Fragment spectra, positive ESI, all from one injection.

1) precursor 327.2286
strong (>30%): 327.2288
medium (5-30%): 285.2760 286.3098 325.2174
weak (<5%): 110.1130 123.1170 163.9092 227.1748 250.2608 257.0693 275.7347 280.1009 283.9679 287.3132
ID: Ion formula probably C20H32NaO2+. Another ion of the same compound would help confirm this. Retention time: 632 s.

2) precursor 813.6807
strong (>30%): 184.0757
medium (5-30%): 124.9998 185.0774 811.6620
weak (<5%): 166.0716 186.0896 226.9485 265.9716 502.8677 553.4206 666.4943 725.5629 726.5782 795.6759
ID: Ion formula probably C47H94N2O6P+. (p = 0.57). Retention time: 777 s.
Fragment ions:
- 795.6759: C47H92N2O5P+ loss of H2O
- 726.5782: C42H81NO6P+ loss of C5H13N
- 184.0757: C12H10NO+

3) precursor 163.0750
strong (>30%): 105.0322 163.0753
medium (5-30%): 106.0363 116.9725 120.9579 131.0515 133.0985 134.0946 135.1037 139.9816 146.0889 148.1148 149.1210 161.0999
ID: C10H11O2+; most likely C10H10O2 as [M+H]+. No structure assigned. This scan alone may not settle the call. (p = 0.85). Retention time: 575 s.
Chance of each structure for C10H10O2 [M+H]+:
- Benzoylacetone, CC(=O)CC(=O)c1ccccc1: 0.31
- 1-(7-methoxycyclohepta-1,3,4,6-tetraen-1-yl)ethanone, COC1=CC=C=CC=C1C(C)=O: 0.17
- Allyl benzoate, C=CCOC(=O)c1ccccc1: 0.07
- something else: 0.45
Fragment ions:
- 163.0753: C10H11O2+ precursor
- 105.0322: C7H5O+ loss of C3H6O

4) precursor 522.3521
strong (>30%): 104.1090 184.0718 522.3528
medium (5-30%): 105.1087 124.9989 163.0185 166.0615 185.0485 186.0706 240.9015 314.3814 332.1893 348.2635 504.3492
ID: Ion formula C26H53NO7P+; adduct and structure open. This scan alone may not settle the call. (p = 0.95). Retention time: 564 s.
Fragment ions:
- 522.3528: C26H53NO7P+ precursor
- 504.3492: C26H51NO6P+ loss of H2O
- 348.2635: C18H39NO3P+
- 184.0718: C5H15NO4P+
- 166.0615: C5H13NO3P+
- 124.9989: C2H6O4P+

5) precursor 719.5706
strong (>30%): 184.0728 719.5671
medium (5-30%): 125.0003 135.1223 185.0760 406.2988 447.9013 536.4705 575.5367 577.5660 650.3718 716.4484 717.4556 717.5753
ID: A weak lead: SM 34:1;O3, C39H79N2O7P, [M+H]+. (p = 0.57). Retention time: 740 s.
Fragment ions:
- 719.5671: C39H80N2O7P+ precursor
- 577.5660: C37H73N2O2+
- 184.0728: C5H15NO4P+
- 125.0003: C2H6O4P+

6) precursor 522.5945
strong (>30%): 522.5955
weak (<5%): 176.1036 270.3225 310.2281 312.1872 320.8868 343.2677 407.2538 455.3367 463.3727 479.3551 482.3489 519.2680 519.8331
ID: Ion formula probably C36H76N+. This scan alone may not settle the call. Retention time: 742 s.

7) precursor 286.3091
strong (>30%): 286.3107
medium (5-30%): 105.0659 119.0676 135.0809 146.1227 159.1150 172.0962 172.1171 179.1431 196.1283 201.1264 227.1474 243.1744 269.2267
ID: Ion formula probably C18H40NO+. This scan alone may not settle the call. Retention time: 724 s.

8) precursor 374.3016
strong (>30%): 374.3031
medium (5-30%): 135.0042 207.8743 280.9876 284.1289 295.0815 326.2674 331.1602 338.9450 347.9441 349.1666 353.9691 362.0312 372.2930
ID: Ion formula probably C22H41NNaO2+. Another ion of the same compound would help confirm this. Retention time: 670 s.

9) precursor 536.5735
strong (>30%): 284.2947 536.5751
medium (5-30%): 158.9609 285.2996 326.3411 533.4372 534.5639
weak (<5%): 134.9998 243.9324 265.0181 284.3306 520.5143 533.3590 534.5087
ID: Ranked ion formulas (unconfirmed): C36H74NO+, score 0.10. Retention time: 819 s.

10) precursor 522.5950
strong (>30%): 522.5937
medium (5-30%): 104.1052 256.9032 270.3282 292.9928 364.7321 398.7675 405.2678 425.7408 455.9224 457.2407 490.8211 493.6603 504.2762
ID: Ion formula probably C36H76N+. This scan alone may not settle the call. Retention time: 726 s.

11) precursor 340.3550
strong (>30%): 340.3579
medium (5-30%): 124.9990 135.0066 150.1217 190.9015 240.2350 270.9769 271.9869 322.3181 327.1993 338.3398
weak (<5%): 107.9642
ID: Ion formula probably C22H46NO+. This scan alone may not settle the call. Retention time: 813 s.

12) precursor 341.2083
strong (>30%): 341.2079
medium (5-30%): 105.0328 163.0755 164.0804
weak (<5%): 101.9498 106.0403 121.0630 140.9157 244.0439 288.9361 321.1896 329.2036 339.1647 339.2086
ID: Ion formula probably C22H29O3+. This scan alone may not settle the call. (p = 0.65). Retention time: 585 s.
Fragment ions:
- 341.2079: C22H29O3+ precursor
- 163.0755: C10H11O2+
- 121.0630: C8H9O+
- 105.0328: C7H5O+

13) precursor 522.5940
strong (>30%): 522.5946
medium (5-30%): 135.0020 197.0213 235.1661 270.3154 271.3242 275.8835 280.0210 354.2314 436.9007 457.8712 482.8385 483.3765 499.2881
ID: Ion formula probably C36H76N+. This scan alone may not settle the call. Retention time: 720 s.

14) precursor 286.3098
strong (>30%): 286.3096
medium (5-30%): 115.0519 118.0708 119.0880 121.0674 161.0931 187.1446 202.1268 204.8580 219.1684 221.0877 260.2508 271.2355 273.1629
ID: Ion formula probably C18H40NO+. This scan alone may not settle the call. Retention time: 725 s.

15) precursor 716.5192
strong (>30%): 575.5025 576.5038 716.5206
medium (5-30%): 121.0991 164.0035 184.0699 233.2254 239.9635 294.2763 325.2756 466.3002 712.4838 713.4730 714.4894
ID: Ion formula probably C39H75NO8P+. (p = 0.74). Retention time: 804 s.
Fragment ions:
- 716.5206: C39H75NO8P+ precursor
- 575.5025: C37H67O4+
- 294.2763: C19H36NO+
- 233.2254: C17H29+
- 121.0991: C9H13+

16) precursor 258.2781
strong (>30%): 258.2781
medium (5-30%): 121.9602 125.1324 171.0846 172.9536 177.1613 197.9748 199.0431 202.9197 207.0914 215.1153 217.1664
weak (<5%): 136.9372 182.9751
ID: Ion formula probably C16H36NO+. This scan alone may not settle the call. Retention time: 562 s.

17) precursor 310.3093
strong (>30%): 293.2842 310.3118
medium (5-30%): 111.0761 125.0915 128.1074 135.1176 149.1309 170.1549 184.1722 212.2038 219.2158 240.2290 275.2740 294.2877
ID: A weak lead: FA 20:1 amide, C20H39NO, [M+H]+. (p = 0.56). Retention time: 756 s.
Fragment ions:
- 310.3118: C20H40NO+ precursor
- 293.2842: C20H37O+ loss of NH3
- 275.2740: C20H35+ loss of H2O + NH3
- 240.2290: C15H30NO+ loss of C5H10
- 170.1549: C10H20NO+
- 149.1309: C11H17+
- 135.1176: C10H15+
- 128.1074: C7H14NO+

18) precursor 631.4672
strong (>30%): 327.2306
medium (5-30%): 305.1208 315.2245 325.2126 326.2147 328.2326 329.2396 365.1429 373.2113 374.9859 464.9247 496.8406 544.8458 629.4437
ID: Ion formula probably C40H64NaO4+. This scan alone may not settle the call. (p = 0.65). Retention time: 619 s.
Fragment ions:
- 373.2113: C24H30NaO2+

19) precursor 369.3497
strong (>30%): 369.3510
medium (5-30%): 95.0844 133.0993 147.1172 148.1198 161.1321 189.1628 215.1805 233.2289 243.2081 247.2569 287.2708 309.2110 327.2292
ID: Ion formula C27H45+; adduct and structure open. This scan alone may not settle the call. (p = 0.92). Retention time: 721 s.
Fragment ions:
- 369.3510: C27H45+ precursor
- 287.2708: C21H35+ loss of C6H10
- 243.2081: C18H27+
- 215.1805: C16H23+
- 189.1628: C14H21+
- 161.1321: C12H17+
- 147.1172: C11H15+
- 133.0993: C10H13+
- 95.0844: C7H11+

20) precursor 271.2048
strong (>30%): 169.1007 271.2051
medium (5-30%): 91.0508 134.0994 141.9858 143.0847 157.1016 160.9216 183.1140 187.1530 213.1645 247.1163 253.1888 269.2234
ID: Ion formula probably C19H27O+. This scan alone may not settle the call. Retention time: 677 s.

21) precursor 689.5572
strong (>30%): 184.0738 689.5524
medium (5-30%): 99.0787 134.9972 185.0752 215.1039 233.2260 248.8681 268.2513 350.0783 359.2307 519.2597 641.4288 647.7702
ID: Ion formula probably C38H78N2O6P+. (p = 0.50). Retention time: 709 s.
Fragment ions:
- 689.5524: C38H78N2O6P+ precursor
- 233.2260: C17H29+
- 99.0787: C6H11O+

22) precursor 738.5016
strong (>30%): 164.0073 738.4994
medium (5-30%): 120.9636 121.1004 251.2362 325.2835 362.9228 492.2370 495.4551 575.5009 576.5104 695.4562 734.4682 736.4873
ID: A weak lead: PE 34:2, C39H74NO8P, [M+Na]+. This scan alone may not settle the call. (p = 0.68). Retention time: 803 s.
Fragment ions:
- 738.4994: C39H74NNaO8P+ precursor
- 695.4562: C37H69NaO8P+ loss of C2H5N
- 164.0073: C2H8NNaO4P+
- 121.1004: C9H13+

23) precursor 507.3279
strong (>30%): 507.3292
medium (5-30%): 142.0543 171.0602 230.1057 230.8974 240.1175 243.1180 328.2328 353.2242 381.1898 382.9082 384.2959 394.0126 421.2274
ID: Ion formula probably C29H47O7+. This scan alone may not settle the call. Retention time: 612 s.

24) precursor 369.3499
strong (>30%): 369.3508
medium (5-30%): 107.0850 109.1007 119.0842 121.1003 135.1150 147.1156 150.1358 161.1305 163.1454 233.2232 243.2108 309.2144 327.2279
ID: Ion formula C27H45+; adduct and structure open. This scan alone may not settle the call. Retention time: 720 s.

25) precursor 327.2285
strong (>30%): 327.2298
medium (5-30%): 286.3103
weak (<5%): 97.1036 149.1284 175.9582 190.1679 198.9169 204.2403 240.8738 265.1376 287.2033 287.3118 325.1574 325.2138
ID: Ion formula C20H32NaO2+; adduct and structure open. Another ion of the same compound would help confirm this. Retention time: 634 s.

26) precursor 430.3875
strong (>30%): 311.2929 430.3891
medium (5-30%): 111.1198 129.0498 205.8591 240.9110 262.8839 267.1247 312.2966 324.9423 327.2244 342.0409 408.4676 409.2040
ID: Ion formula probably C25H52NO4+. This scan alone may not settle the call. (p = 0.69). Retention time: 631 s.
Fragment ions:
- 430.3891: C25H52NO4+ precursor
- 311.2929: C20H39O2+

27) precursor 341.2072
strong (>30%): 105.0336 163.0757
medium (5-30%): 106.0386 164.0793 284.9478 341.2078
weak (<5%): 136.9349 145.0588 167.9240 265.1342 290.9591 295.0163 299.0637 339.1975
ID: Ion formula probably C20H30NaO3+. Another ion of the same compound would help confirm this. (p = 0.80). Retention time: 557 s.
Fragment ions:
- 341.2078: C20H30NaO3+ precursor
- 163.0757: C10H11O2+
- 105.0336: C7H5O+

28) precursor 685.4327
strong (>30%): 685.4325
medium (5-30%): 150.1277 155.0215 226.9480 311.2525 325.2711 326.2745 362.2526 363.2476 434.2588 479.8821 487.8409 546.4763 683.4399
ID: Ion formula probably C42H63NaO4P+. Another ion of the same compound would help confirm this. Retention time: 805 s.

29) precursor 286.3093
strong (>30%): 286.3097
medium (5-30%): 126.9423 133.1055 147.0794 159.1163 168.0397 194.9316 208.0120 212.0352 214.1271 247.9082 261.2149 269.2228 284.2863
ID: Ion formula probably C18H40NO+. This scan alone may not settle the call. Retention time: 614 s.

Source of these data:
Organism: Veillonella oral taxon 158
MS platform: maXis
Material: biofilm extract
Dataset: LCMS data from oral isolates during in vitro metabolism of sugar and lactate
Tags: oral bacteria
MassIVE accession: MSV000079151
